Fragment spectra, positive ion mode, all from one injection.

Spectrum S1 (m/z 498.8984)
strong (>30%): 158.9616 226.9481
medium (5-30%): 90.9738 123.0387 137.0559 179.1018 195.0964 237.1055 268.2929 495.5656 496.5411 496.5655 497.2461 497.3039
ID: Reads as inorganic or metal-containing ion. Estimated probability 0.80. Retention time: 641 s.

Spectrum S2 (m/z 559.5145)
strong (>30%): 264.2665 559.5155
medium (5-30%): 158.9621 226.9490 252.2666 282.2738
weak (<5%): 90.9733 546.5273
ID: Reads as inorganic or metal-containing ion. A better scan would help confirm this. Estimated probability 0.74. Retention time: 642 s.

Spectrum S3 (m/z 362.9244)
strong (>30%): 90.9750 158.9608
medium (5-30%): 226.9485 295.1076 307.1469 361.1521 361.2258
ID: Reads as inorganic or metal-containing ion. Estimated probability 0.80. Retention time: 646 s.

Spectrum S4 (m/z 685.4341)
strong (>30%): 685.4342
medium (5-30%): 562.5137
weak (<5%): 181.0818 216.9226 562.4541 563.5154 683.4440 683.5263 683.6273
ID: The ion is C42H63NaO4P+. Another ion of the same compound would help confirm this. Retention time: 651 s.

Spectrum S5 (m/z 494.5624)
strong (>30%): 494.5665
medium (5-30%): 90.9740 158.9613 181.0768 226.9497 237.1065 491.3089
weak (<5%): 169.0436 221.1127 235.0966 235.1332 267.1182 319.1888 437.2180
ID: Reads as inorganic or metal-containing ion. A better scan would help confirm this. Estimated probability 0.77. Retention time: 658 s.

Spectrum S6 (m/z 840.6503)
strong (>30%): 840.6529 [C48H90NO10+ precursor]
weak (<5%): 197.0783 [C10H13O4+] 226.9500 253.1076 282.2766 [C18H36NO+] 430.9131 646.6080 [C42H80NO3+] 647.6176 664.6279 [C46H82NO+] 665.6142 [C46H81O2+] 682.6328 [C42H84NO5+]
ID: Probably HexCer 42:3;O4, C48H89NO10, as [M+H]+. Estimated probability 0.72. Retention time: 661 s.

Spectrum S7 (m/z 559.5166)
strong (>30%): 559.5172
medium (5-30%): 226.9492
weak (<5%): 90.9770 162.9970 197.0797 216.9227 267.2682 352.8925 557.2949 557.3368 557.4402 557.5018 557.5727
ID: Reads as inorganic or metal-containing ion. A better scan would help confirm this. Estimated probability 0.78. Retention time: 669 s.

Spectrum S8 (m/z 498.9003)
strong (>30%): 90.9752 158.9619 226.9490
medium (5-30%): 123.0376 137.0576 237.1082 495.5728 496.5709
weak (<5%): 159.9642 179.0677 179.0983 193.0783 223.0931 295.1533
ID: Likely salt cluster ion: C7H3O10F6Na6+. Estimated probability 0.96. Retention time: 671 s.

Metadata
Sample origin: Mus musculus
Instrument: maXis
Run details: method: C18 reverse phase, positive ESI, Bruker maXis Impact; health: unhealthy (Salmonella infected); sex: female; time: day 15; extract: 50% methanol; material: feces; treatment: Salmonella infection
Dataset: SEED - Mouse Fecal Samples
